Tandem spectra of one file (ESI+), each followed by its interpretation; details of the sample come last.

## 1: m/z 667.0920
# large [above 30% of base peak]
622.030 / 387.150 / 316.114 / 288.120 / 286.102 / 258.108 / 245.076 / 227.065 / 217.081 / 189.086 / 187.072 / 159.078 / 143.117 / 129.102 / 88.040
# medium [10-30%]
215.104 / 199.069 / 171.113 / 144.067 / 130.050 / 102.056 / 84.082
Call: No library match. No confident formula. By mass alone: 130.050 C5H8NO3+. Elutes at 179 s.

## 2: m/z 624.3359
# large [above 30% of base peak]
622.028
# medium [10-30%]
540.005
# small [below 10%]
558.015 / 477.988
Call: Ion formula probably C32H50NO11+. This spectrum alone may not be enough to confirm it. Much of the strong signal is not assigned to this ion. Elutes at 189 s.

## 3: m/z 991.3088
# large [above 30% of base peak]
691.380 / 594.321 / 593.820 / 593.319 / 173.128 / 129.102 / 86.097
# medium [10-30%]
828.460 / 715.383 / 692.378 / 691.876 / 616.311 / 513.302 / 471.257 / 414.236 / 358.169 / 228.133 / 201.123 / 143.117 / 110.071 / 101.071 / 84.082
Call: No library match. No confident formula. By mass alone: 173.128 C8H17N2O2+, 143.117 C7H15N2O+, 110.071 C5H8N3+, 101.071 C4H9N2O+, 86.097 C5H12N+. Commonly read as 86.097 (leucine or isoleucine immonium), though other structures fit. Elutes at 239 s.

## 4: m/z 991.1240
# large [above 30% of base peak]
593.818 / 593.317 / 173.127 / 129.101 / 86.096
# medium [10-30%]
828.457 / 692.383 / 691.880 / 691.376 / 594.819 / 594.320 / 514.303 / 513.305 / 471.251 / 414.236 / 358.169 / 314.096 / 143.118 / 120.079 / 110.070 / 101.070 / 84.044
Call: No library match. No confident formula. By mass alone: 143.118 C7H15N2O+, 86.096 C5H12N+, 84.044 C4H6NO+. Commonly read as 86.096 (leucine or isoleucine immonium), though other structures fit. Elutes at 240 s.

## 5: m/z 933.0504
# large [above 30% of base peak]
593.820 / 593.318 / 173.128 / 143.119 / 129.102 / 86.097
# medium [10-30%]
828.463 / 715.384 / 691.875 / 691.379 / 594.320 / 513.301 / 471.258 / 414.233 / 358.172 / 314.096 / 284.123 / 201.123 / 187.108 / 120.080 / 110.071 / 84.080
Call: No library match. No confident formula. By mass alone: 173.128 C8H17N2O2+, 120.080 C8H10N+, 110.071 C5H8N3+, 86.097 C5H12N+. Commonly read as 86.097 (leucine or isoleucine immonium), though other structures fit. Elutes at 240 s.

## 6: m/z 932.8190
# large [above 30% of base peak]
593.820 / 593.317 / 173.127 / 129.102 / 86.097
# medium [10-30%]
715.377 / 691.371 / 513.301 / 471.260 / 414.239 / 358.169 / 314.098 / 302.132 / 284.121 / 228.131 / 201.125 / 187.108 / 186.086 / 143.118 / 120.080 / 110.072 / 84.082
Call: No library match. No confident formula. By mass alone: 120.080 C8H10N+, 86.097 C5H12N+. Commonly read as 120.080 (phenylalanine immonium), 86.097 (leucine or isoleucine immonium), though other structures fit. Elutes at 240 s.

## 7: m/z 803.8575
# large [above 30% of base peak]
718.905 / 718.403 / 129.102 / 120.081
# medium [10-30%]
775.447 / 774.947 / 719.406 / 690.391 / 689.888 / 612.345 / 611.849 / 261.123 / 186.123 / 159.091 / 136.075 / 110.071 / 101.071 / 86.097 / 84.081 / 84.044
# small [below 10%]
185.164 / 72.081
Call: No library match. No confident formula. By mass alone: 159.091 C10H11N2+, 136.075 C8H10NO+, 120.081 C8H10N+, 110.071 C5H8N3+, 101.071 C4H9N2O+, 84.081 C5H10N+, 84.044 C4H6NO+. Commonly read as 120.081 (phenylalanine immonium), 110.071 (histidine immonium), 84.081 (lysine or pipecolate immonium), though other structures fit. Elutes at 261 s.

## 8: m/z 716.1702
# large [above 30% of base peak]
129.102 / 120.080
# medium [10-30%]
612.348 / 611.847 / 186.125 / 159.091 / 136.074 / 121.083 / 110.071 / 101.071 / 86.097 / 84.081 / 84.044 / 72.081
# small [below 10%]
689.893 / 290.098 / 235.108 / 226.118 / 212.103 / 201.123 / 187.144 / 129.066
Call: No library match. No confident formula. By mass alone: 129.066 C5H9N2O2+, 120.080 C8H10N+, 110.071 C5H8N3+, 86.097 C5H12N+, 84.044 C4H6NO+, 72.081 C4H10N+. Commonly read as 120.080 (phenylalanine immonium), 110.071 (histidine immonium), 86.097 (leucine or isoleucine immonium), though other structures fit. Elutes at 261 s.

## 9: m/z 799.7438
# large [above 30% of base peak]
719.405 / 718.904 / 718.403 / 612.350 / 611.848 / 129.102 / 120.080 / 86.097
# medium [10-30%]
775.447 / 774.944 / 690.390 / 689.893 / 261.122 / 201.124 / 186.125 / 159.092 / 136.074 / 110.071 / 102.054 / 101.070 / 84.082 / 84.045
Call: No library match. No confident formula. By mass alone: 159.092 C10H11N2+, 120.080 C8H10N+, 110.071 C5H8N3+, 102.054 C4H8NO2+, 86.097 C5H12N+. Commonly read as 120.080 (phenylalanine immonium), 110.071 (histidine immonium), 86.097 (leucine or isoleucine immonium), though other structures fit. Elutes at 262 s.

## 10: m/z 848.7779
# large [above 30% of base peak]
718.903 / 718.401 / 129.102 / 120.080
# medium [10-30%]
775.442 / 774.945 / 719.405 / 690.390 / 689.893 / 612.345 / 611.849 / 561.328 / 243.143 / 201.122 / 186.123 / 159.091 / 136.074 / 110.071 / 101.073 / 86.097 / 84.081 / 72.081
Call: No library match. No confident formula. By mass alone: 159.091 C10H11N2+, 120.080 C8H10N+, 110.071 C5H8N3+, 84.081 C5H10N+. Commonly read as 120.080 (phenylalanine immonium), 84.081 (lysine or pipecolate immonium), though other structures fit. Elutes at 263 s.

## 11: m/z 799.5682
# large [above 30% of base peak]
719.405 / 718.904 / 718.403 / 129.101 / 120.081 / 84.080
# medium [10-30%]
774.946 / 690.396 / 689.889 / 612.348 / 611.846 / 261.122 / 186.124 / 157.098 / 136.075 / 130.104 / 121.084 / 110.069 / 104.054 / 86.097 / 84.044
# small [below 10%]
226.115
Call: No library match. No confident formula. By mass alone: 136.075 C8H10NO+, 120.081 C8H10N+, 84.080 C5H10N+, 84.044 C4H6NO+. Commonly read as 120.081 (phenylalanine immonium), 84.080 (lysine or pipecolate immonium), though other structures fit. Elutes at 263 s.

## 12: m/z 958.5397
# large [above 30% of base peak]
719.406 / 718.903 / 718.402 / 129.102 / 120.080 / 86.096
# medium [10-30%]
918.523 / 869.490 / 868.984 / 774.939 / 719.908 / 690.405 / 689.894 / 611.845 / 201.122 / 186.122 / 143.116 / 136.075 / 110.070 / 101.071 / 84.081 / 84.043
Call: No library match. No confident formula. By mass alone: 120.080 C8H10N+, 101.071 C4H9N2O+, 86.096 C5H12N+. Commonly read as 120.080 (phenylalanine immonium), 86.096 (leucine or isoleucine immonium), though other structures fit. Elutes at 263 s.

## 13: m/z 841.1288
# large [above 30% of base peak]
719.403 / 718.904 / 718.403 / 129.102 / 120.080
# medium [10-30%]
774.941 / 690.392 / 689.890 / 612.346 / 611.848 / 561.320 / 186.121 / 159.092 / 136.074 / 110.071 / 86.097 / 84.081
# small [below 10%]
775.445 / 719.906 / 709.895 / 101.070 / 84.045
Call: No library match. No confident formula. By mass alone: 120.080 C8H10N+, 110.071 C5H8N3+, 84.081 C5H10N+. Commonly read as 120.080 (phenylalanine immonium), 110.071 (histidine immonium), 84.081 (lysine or pipecolate immonium), though other structures fit. Elutes at 265 s.

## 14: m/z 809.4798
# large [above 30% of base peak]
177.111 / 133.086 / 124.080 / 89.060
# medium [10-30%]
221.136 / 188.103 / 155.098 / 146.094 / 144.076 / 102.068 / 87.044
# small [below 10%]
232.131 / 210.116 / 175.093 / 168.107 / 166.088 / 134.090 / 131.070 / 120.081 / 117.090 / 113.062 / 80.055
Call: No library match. No confident formula. By mass alone: 144.076 C5H10N3O2+, 133.086 C6H13O3+, 131.070 C6H11O3+, 120.081 C8H10N+, 89.060 C4H9O2+. Commonly read as 133.086 (polyethylene glycol unit), 89.060 (polyethylene glycol unit), though other structures fit. Elutes at 286 s.

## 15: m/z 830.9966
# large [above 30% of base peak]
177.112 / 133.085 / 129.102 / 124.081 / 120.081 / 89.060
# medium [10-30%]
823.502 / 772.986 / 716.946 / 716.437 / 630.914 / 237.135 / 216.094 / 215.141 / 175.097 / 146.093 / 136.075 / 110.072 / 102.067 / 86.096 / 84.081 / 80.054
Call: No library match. No confident formula. By mass alone: 136.075 C8H10NO+, 133.085 C6H13O3+, 120.081 C8H10N+, 86.096 C5H12N+, 84.081 C5H10N+. Commonly read as 136.075 (tyrosine immonium), 133.085 (polyethylene glycol unit), 120.081 (phenylalanine immonium), though other structures fit. Elutes at 288 s.

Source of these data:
Species: Homo sapiens
Instrument: impact
Material: intestinal biopsy
Clinical group: inflammatory bowel disease
